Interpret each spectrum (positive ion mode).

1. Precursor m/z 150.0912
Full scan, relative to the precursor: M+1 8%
53.0389|3 <C4H5+ (C5H7NO lost)>
80.0495|11 <C5H6N+ (C4H6O lost)>
81.0574|3
92.0042|1
108.0443|4 <C6H6NO+ (C3H6 lost)>
109.0523|14 <C6H7NO+•>
120.0445|4 <C7H6NO+ (C2H6 lost)>
122.0602|3 <C7H8NO+ (C2H4 lost)>
126.0551|17
150.0915|100 <precursor>
Call: The ion is C9H12NO+. tR 5.6 min. Energy setting: 53.

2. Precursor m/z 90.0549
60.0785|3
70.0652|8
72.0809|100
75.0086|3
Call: Best ion formula, uncertain: C3H8NO2+. Some main peaks are unassigned, so the spectrum may be mixed. tR 5.6 min. Energy setting: 53.

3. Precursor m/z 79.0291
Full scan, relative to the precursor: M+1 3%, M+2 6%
52.0186|100 <C3H2N+ (HCN lost)>
61.8948|9
69.4865|8
71.1259|10
Call: Likely formula C4H2N2 ([M+H]+, ion C4H3N2+). A better scan would help confirm this. tR 5.6 min. Energy setting: 53.
Possible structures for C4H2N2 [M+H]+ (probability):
  fumaronitrile, N#CC=CC#N (10%)
  other (90%)

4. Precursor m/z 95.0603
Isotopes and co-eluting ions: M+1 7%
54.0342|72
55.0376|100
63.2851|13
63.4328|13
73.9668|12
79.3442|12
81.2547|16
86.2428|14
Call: Best ion formula, uncertain: C5H7N2+. Some main peaks are unassigned, so the spectrum may be mixed. tR 5.6 min. Energy setting: 53.

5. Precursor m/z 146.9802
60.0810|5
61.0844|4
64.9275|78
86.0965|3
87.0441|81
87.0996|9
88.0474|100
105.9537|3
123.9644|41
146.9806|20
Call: Likely inorganic or metal-containing ion. A better scan would help confirm this. The spectrum may be mixed. tR 5.7 min. Energy setting: 53.

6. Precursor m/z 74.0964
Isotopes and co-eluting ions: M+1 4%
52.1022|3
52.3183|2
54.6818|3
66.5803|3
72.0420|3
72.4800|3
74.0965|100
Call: The ion is C4H12N+. A better scan would help confirm this. tR 5.7 min. Energy setting: 53.

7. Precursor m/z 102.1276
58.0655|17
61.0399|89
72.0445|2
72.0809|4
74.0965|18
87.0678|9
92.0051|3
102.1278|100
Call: The ion is C6H16N+. The spectrum may be mixed. tR 5.7 min. Energy setting: 53.

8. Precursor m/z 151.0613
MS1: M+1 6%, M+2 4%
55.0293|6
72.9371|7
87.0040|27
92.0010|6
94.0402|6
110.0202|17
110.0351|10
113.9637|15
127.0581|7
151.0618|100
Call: The ion is C6H7N4O+. A better scan would help confirm this. tR 5.7 min. Energy setting: 53.

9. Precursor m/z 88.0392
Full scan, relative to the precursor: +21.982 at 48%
71.0130|100 <C3H3O2+ (NH3 lost)>
73.9792|12
88.0396|27 <precursor>
Call: The ion is C3H6NO2+. A better scan would help confirm this. tR 5.7 min. Energy setting: 53.

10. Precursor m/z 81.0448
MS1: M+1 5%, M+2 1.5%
53.9978|41
54.0342|100 <C3H4N+ (HCN lost)>
81.0448|61 <precursor>
Call: Likely formula C4H4N2 ([M+H]+, ion C4H5N2+). tR 5.7 min. Energy setting: 53.
Possible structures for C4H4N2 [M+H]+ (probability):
  Pyrimidine, c1cncnc1 (29%)
  Pyridazine, c1ccnnc1 (7%)
  Pyrazine, c1cnccn1 (7%)
  other (57%)

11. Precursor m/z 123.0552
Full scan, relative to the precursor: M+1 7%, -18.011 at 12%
53.0389|4 <C4H5+ (C2H2N2O lost)>
80.0496|40 <C5H6N+ (HNCO lost)>
95.0605|6 <C5H7N2+ (CO lost)>
96.0444|16 <C5H6NO+ (HCN lost)>
123.0554|100 <precursor>
Call: [M+H]+ of C6H6N2O, probably Nicotinamide, NC(=O)c1cccnc1. Likely class: Pyridines and derivatives. tR 5.7 min. Energy setting: 53.
Possible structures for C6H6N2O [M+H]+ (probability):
  Nicotinamide, NC(=O)c1cccnc1 (89%)
  Isonicotinamide, NC(=O)c1ccncc1 (4%)
  other (7%)

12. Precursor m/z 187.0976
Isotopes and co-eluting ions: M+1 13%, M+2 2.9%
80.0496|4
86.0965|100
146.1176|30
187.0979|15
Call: No formula scored well. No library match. tR 5.7 min. Energy setting: 53.

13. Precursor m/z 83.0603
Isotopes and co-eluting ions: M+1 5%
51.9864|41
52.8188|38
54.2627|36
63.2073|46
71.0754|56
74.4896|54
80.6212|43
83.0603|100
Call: Best ion formula, uncertain: C4H7N2+. A better scan would help confirm this. Some main peaks are unassigned, so the spectrum may be mixed. tR 5.8 min. Energy setting: 53.

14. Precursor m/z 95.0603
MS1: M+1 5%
54.0343|100 <C3H4N+ (C2H3N lost)>
55.0420|3
Call: The ion is C5H7N2+. May be an in-source fragment. tR 5.8 min. Energy setting: 53.

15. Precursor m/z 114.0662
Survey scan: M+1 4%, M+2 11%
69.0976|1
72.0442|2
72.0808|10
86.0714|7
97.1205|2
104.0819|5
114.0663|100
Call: The ion is C4H8N3O+. tR 5.8 min. Energy setting: 53.

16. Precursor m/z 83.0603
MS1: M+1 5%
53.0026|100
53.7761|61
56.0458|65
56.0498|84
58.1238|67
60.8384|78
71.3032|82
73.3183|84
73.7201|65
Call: Likely formula C4H6N2 ([M+H]+, ion C4H7N2+). Some main peaks are unassigned, so the spectrum may be mixed. tR 5.8 min. Energy setting: 53.

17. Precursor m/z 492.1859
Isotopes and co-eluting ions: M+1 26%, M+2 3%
79.0542|17 <C6H7+>
91.0543|8 <C7H7+>
92.0012|17
95.0492|23 <C6H7O+>
105.0699|23 <C8H9+>
107.0492|100 <C7H7O+>
115.0543|8 <C9H7+>
133.0648|65 <C9H9O+>
145.0653|17 <C10H9O+>
299.1276|90 <C18H19O4+ (C6H11NO6 lost)>
Call: Tentatively Enterolactone 3'-glucuronide, O=C1OCC(Cc2cccc(O)c2)C1Cc1cccc(OC2OC(C(=O)O)C(O)C(O)C2O)c1 or a related isomer (C24H26O10, [M+NH4]+). Likely class: Lignan glycosides. tR 5.8 min. Energy setting: 53.
Possible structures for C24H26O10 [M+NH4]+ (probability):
  Enterolactone 3''-glucuronide, O=C1OCC(Cc2cccc(OC3OC(C(=O)O)C(O)C(O)C3O)c2)C1Cc1cccc(O)c1 (15%)
  Enterolactone 3'-glucuronide, O=C1OCC(Cc2cccc(O)c2)C1Cc1cccc(OC2OC(C(=O)O)C(O)C(O)C2O)c1 (14%)
  other (71%)

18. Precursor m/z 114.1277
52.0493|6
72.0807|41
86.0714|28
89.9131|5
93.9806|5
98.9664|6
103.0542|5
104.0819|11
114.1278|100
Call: The ion is C7H16N+. A better scan would help confirm this. The spectrum may be mixed. tR 5.9 min. Energy setting: 53.

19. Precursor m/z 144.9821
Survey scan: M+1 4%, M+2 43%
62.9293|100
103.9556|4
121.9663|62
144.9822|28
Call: Likely inorganic or metal-containing ion. tR 5.9 min. Energy setting: 53.

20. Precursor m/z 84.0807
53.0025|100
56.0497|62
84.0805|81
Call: The ion is C5H10N+. A better scan would help confirm this. The spectrum may be mixed. tR 5.9 min. Energy setting: 53.

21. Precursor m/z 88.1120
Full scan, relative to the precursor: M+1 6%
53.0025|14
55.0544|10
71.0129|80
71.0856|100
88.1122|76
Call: The ion is C5H14N+. A better scan would help confirm this. tR 5.9 min. Energy setting: 53.

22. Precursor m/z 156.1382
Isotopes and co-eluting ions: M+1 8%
58.0655|100 <C3H8N+ (C6H10O lost)>
62.3963|13
79.3251|14
96.3822|12
98.0965|35 <C6H12N+ (C3H6O lost)>
120.7816|12
132.6580|12
137.7699|14
139.6818|12
Call: The ion is C9H18NO+. tR 5.9 min. Energy setting: 53.

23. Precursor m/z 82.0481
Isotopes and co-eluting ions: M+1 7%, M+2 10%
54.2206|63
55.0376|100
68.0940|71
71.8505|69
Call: The ion is C4H5N2+. The selected precursor is its M+1 isotope peak. tR 6.0 min. Energy setting: 53.

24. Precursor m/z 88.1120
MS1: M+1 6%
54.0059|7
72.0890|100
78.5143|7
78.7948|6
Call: The ion is C5H14N+. Some main peaks are unassigned, so the spectrum may be mixed. tR 6.0 min. Energy setting: 53.

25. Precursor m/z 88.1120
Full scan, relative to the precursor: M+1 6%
56.2957|4
58.4125|3
58.5552|3
63.5130|3
70.0652|11
70.4219|4
72.0809|100 <C4H10N+ (CH4 lost)>
76.6256|3
79.2444|3
81.5174|3
Call: The ion is C5H14N+. Likely class: Organonitrogen compounds. tR 6.0 min. Energy setting: 53.
Possible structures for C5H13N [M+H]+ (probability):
  N,N-Dimethylisopropylamine, CC(C)N(C)C (10%)
  N,N-dimethylpropan-1-amine, CCCN(C)C (5%)
  other (85%)

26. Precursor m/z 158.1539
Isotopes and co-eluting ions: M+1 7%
55.0545|9 <C4H7+ (C5H13NO lost)>
56.0498|3 <C3H6N+ (C6H14O lost)>
67.9014|3
70.0653|3 <C4H8N+ (C5H12O lost)>
79.0542|5 <C6H7+ (C3H13NO lost)>
81.0699|19 <C6H9+ (C3H11NO lost)>
92.0020|12
98.0965|37 <C6H12N+ (C3H8O lost)>
140.1436|21 <C9H18N+ (H2O lost)>
158.1541|100 <precursor>
Call: Tentatively Pinidinol, CC(O)CC1CCCC(C)N1 (C9H19NO, [M+H]+). Likely class: Piperidines. tR 6.0 min. Energy setting: 53.
Possible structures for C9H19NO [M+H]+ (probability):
  Pinidinol, CC(O)CC1CCCC(C)N1 (68%)
  1-(azepan-2-yl)propan-2-ol, CC(O)CC1CCCCCN1 (4%)
  1-[(2R,6R)-6-methylpiperidin-2-yl]propan-1-ol, CCC(O)C1CCCC(C)N1 (4%)
  other (24%)

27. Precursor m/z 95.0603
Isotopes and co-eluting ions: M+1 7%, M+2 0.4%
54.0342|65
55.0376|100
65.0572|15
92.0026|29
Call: The ion is C5H7N2+. Some main peaks are unassigned, so the spectrum may be mixed. tR 6.0 min. Energy setting: 53.

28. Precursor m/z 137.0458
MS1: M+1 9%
54.9749|5
55.0295|12 <C2H3N2+ (C3H2N2O lost)>
60.0483|6
60.9966|5
92.0023|22
94.0404|7 <C4H4N3+ (HNCO lost)>
110.0350|12 <C4H4N3O+ (HCN lost)>
119.0353|15 <C5H3N4+ (H2O lost)>
137.0460|100 <precursor>
Call: The ion is C5H5N4O+. tR 6.0 min. Energy setting: 53.

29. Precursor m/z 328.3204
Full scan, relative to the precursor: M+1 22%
55.0547|16 <C4H7+>
56.0500|16 <C3H6N+>
67.0547|15 <C5H7+>
69.0702|13 <C5H9+>
72.0811|15 <C4H10N+>
79.0543|8 <C6H7+>
81.0701|9 <C6H9+>
82.0656|7 <C5H8N+>
310.3107|100 <C20H40NO+ (H2O lost)>
328.3200|28 <precursor>
Call: Likely formula C20H41NO2 ([M+H]+, ion C20H42NO2+). A better scan would help confirm this. tR 6.0 min. Energy setting: 53.

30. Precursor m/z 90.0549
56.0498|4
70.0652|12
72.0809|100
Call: Best ion formula, uncertain: C3H8NO2+. Some main peaks are unassigned, so the spectrum may be mixed. The spectrum may be mixed. tR 6.0 min. Energy setting: 53.

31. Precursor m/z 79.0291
50.4128|12
52.0186|100 <C3H2N+ (HCN lost)>
55.5752|11
57.9126|11
60.1289|12
66.2715|11
79.0298|16 <precursor>
Call: Likely formula C4H2N2 ([M+H]+, ion C4H3N2+). A better scan would help confirm this. tR 6.0 min. Energy setting: 53.

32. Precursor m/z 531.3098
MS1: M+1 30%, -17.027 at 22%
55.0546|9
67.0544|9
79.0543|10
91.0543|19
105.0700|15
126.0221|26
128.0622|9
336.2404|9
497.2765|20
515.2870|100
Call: Best ion formula, uncertain: C26H47N2O7S+. Another ion of the same compound would help confirm this. tR 6.1 min. Energy setting: 53.

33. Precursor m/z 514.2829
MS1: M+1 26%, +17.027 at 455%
91.0543|41 <C7H7+>
105.0699|38 <C8H9+>
126.0220|45 <C2H8NO3S+>
128.0620|24 <C10H8+•>
141.0699|23 <C11H9+>
142.0778|20 <C11H10+•>
155.0855|20 <C12H11+>
478.2622|24 <C26H40NO5S+ (2 H2O lost)>
496.2732|93 <C26H42NO6S+ (H2O lost)>
514.2839|100 <precursor>
Call: Best ion formula, uncertain: C26H44NO7S+. Likely class: Steroids and steroid derivatives. tR 6.1 min. Energy setting: 53.

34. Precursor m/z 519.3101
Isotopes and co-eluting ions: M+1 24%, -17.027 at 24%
67.0544|36 <C5H7+>
79.0545|40 <C6H7+>
91.0542|74 <C7H7+>
92.0007|45 <C4N2O+•>
95.0856|36 <C7H11+>
105.0700|76 <C8H9+>
126.0218|43 <C2H8NO3S+>
466.2616|82 <C25H40NO5S+ (2 H2O + NH3 lost)>
484.2698|48
502.2831|100 <C25H44NO7S+ (NH3 lost)>
Call: Likely formula C25H43NO7S ([M+NH4]+, ion C25H47N2O7S+). tR 6.1 min. Energy setting: 53.

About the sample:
Source: Mus musculus
Acquired on: Thermo Q Exactive Orbitrap
Preparation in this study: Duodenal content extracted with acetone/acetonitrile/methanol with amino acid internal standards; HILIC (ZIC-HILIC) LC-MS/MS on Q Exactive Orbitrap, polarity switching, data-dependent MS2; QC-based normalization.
Material: duodenum intestinal content
Treatment: vehicle (saline)
Time: 4 h after injection
Sample: sample source: Intestinal content; chromatography: HILIC; Merck SeQuant ZIC-HILIC (150 x 2.1 mm, 5 µm)
Project: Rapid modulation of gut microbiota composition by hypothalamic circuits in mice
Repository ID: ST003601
